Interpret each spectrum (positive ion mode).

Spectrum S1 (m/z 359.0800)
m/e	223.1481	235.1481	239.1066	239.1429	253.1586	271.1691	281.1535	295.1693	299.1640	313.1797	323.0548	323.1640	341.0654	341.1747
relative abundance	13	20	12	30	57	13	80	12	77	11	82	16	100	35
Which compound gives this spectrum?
Likely calcium adduct ion: CaC14H22NO5Cl+. RT 2064 s.

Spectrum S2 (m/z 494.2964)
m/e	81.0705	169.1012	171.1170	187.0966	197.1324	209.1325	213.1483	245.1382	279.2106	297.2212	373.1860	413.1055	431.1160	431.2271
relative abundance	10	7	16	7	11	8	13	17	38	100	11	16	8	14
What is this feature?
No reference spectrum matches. Ranked ion formulas (unconfirmed): C23H44NO10+, score 0.47. By mass alone: 171.1170 C13H15+, 169.1012 C13H13+, 81.0705 C6H9+. RT 2066 s.

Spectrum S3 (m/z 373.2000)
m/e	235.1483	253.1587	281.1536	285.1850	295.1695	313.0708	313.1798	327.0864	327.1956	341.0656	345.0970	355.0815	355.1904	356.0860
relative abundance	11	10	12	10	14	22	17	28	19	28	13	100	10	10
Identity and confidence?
Likely metal adduct ion. RT 2068 s.

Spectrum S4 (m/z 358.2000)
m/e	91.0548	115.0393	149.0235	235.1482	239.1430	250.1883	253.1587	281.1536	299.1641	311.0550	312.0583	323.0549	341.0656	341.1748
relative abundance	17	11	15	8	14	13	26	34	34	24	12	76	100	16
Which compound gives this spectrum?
Likely metal adduct ion. RT 2070 s.

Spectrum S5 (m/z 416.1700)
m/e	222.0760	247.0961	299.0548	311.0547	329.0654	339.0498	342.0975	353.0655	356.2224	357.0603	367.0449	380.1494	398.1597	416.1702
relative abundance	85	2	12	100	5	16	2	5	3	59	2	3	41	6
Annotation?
C22H26NO7+; most likely C22H25NO7 as [M+H]+. No structure assigned. Much of the strong signal is not assigned to this ion. RT 2080 s.

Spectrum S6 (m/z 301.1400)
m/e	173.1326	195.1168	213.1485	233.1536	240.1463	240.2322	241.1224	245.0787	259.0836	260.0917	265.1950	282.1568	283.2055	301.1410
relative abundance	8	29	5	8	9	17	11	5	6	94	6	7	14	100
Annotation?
Best ion formula, uncertain: C13H21N2O6+. The call may need more than this one scan. RT 2084 s.

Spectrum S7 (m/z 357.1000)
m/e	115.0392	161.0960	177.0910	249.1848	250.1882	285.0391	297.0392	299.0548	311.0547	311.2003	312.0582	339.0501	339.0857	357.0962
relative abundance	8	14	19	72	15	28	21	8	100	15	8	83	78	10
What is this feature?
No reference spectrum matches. Formula: undetermined. By mass alone: 115.0392 C5H7O3+. RT 2085 s.

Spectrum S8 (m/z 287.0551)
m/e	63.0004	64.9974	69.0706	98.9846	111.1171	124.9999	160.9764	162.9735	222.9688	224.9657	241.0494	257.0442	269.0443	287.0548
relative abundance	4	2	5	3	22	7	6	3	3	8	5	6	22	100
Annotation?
Ion formula C15H11O6+; adduct and structure open. RT 2094 s.

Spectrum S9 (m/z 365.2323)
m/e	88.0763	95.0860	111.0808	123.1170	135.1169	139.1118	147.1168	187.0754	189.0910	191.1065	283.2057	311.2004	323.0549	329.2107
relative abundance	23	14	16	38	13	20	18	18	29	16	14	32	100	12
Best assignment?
C21H33O5+; most likely C21H32O5 as [M+H]+. No structure assigned. RT 2101 s.
Assigned peaks: 329.2107 = C21H29O3+; 311.2004 = C21H27O2+; 283.2057 = C20H27O+; 191.1065 = C12H15O2+; 189.0910 = C12H13O2+; 187.0754 = C12H11O2+; 147.1168 = C11H15+; 139.1118 = C9H15O+; 135.1169 = C10H15+; 123.1170 = C9H15+; 111.0808 = C7H11O+; 95.0860 = C7H11+

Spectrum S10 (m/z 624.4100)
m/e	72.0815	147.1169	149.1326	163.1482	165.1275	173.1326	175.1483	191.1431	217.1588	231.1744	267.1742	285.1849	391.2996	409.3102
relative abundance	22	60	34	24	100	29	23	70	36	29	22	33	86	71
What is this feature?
Best ion formula, uncertain: C34H58NO9+. RT 2104 s.
Assigned peaks: 285.1849 = C19H25O2+; 267.1742 = C19H23O+; 231.1744 = C16H23O+; 217.1588 = C15H21O+; 191.1431 = C13H19O+; 175.1483 = C13H19+; 173.1326 = C13H17+; 165.1275 = C11H17O+; 163.1482 = C12H19+; 149.1326 = C11H17+; 147.1169 = C11H15+

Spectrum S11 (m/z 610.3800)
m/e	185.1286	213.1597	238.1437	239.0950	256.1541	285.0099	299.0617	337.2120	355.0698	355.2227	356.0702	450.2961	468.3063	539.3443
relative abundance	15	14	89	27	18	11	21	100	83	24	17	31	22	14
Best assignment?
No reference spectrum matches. Formula: undetermined. RT 2108 s.

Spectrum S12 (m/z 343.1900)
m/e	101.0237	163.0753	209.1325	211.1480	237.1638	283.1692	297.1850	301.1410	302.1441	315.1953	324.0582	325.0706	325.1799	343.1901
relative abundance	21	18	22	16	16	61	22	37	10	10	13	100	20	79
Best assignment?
Best ion formula, uncertain: C21H27O4+. This ion alone may not settle the call. RT 2109 s.
Assigned peaks: 343.1901 = C21H27O4+ (precursor); 325.1799 = C21H25O3+; 315.1953 = C20H27O3+; 297.1850 = C20H25O2+; 283.1692 = C19H23O2+; 237.1638 = C18H21+; 211.1480 = C16H19+; 209.1325 = C16H17+; 163.0753 = C10H11O2+; 101.0237 = C4H5O3+

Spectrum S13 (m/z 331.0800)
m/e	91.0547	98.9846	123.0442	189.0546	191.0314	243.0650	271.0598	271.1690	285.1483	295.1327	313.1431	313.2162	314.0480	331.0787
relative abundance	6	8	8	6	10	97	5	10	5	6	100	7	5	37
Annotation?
Best ion formula, uncertain: C15H16NaO7+. This scan alone may not settle the call. RT 2113 s.

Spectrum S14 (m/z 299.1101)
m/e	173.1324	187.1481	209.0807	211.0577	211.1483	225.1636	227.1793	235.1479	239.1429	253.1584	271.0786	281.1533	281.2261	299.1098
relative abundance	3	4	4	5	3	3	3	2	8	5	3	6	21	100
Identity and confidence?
Best ion formula, uncertain: C12H20NaO7+. This ion alone may not settle the call. RT 2127 s.

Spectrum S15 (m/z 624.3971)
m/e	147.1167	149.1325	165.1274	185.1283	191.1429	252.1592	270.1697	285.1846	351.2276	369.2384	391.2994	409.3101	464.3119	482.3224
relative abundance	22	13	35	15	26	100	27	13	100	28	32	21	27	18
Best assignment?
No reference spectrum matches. Formula: undetermined. By mass alone: 149.1325 C11H17+, 147.1167 C11H15+. RT 2128 s.

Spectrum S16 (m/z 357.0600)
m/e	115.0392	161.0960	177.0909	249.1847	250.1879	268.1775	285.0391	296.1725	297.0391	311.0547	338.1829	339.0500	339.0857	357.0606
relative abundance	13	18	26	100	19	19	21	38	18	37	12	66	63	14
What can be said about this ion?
C18H13O8+; most likely C18H12O8 as [M+H]+. No structure assigned. Much of the strong signal is not assigned to this ion. RT 2130 s.

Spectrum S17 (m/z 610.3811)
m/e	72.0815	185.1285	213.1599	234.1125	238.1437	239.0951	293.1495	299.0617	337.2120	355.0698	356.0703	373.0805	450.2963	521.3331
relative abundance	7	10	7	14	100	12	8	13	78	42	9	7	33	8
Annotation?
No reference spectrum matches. Formula: undetermined. By mass alone: 72.0815 C4H10N+. RT 2136 s.

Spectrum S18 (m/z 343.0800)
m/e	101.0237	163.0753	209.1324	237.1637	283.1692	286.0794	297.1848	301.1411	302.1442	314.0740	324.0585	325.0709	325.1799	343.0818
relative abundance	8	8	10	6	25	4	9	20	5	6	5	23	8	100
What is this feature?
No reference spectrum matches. Formula: undetermined. Losses from the precursor: H2O to 325.0709. By mass alone: 101.0237 C4H5O3+. RT 2136 s.

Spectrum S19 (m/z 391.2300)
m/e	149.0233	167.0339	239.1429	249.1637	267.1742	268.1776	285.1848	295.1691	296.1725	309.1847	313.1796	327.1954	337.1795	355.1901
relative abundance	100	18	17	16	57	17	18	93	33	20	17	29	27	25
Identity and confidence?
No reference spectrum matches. Ranked ion formulas (unconfirmed): C23H35O3S+, score 0.21. RT 2137 s.

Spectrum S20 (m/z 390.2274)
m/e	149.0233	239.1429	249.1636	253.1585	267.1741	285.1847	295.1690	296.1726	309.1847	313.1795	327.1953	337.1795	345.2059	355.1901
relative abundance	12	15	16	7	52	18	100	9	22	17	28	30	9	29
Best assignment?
C22H32NO5+; most likely C22H28O5 as [M+NH4]+. No structure assigned. RT 2142 s.
Assigned peaks: 355.1901 = C22H27O4+; 345.2059 = C21H29O4+; 337.1795 = C22H25O3+; 327.1953 = C21H27O3+; 313.1795 = C20H25O3+; 309.1847 = C21H25O2+; 295.1690 = C20H23O2+; 285.1847 = C19H25O2+; 267.1741 = C19H23O+; 253.1585 = C18H21O+; 249.1636 = C19H21+; 239.1429 = C17H19O+; 149.0233 = C8H5O3+

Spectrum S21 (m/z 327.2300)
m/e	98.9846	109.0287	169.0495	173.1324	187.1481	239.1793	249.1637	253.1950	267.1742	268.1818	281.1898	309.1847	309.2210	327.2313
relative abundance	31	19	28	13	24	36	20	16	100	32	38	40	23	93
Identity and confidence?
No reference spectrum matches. Formula: undetermined. Losses from the precursor: H2O to 309.2210, C2H6O to 281.1898. By mass alone: 173.1324 C13H17+, 109.0287 C6H5O2+. RT 2143 s.

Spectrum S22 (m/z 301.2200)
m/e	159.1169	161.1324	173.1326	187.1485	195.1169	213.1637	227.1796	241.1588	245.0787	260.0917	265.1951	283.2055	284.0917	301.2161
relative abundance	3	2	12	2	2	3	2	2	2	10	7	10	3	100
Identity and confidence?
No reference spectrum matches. Formula: undetermined. RT 2155 s.

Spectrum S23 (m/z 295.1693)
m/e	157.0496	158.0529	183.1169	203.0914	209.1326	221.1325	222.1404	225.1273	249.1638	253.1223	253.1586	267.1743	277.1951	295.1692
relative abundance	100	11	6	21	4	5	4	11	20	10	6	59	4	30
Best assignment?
Ion formula C20H23O2+; adduct and structure open. RT 2161 s.

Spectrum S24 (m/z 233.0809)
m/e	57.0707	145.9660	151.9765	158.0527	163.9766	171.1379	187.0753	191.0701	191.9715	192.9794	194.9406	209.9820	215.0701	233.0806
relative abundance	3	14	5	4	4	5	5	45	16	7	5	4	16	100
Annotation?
Best ion formula, uncertain: C13H13O4+. RT 2168 s.
Assigned peaks: 233.0806 = C13H13O4+ (precursor); 215.0701 = C13H11O3+; 191.0701 = C11H11O3+; 187.0753 = C12H11O2+

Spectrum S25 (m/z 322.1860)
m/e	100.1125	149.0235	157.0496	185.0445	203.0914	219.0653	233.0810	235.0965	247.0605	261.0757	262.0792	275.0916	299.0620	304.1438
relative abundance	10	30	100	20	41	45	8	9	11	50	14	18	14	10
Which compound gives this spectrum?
C14H28NO7+; most likely C14H24O7 as [M+NH4]+. No structure assigned. RT 2172 s.

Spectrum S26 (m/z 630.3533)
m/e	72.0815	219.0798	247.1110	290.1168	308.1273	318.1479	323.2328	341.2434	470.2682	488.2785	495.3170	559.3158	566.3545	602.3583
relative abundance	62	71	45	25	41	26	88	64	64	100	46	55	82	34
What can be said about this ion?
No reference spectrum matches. Formula: undetermined. Losses from the precursor: CO to 602.3583. By mass alone: 72.0815 C4H10N+. RT 2176 s.

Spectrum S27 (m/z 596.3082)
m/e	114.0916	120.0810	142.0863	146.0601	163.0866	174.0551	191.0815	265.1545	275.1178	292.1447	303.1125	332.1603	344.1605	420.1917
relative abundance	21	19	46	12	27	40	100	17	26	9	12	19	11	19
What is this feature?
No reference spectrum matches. Formula: undetermined. By mass alone: 120.0810 C8H10N+, 114.0916 C6H12NO+. RT 2177 s.

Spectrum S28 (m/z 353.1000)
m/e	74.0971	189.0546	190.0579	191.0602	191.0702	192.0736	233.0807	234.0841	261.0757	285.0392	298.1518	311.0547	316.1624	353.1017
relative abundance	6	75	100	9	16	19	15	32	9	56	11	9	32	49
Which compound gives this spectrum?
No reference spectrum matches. Formula: undetermined. Losses from the precursor: C5H8 to 285.0392. By mass alone: 74.0971 C4H12N+. RT 2179 s.

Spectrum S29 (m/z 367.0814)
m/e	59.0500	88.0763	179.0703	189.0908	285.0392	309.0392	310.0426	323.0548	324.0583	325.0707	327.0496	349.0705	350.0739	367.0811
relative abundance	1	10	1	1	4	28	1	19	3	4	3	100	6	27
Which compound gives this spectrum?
C20H15O7+; most likely C20H14O7 as [M+H]+. No structure assigned. RT 2184 s.
Ranked candidates for C20H14O7 [M+H]+: CC12CC=CC(O1)c1c(cc3c(c1O)C(=O)c1c(O)cc(O)cc1C3=O)O2 (20%); other (80%)
Assigned peaks: 367.0811 = C20H15O7+ (precursor); 349.0705 = C20H13O6+; 325.0707 = C18H13O6+; 323.0548 = C18H11O6+; 309.0392 = C17H9O6+; 285.0392 = C15H9O6+

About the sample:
Species: Aspergillus nidulans
Instrument: Q Exactive
Study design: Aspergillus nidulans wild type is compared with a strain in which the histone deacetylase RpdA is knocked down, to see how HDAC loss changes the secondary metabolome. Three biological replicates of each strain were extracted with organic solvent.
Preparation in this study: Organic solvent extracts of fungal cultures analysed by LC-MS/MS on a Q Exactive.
Sample metadata: strain: FGSC A4; extract: organic solvent extract; genotype: wild type
Dataset: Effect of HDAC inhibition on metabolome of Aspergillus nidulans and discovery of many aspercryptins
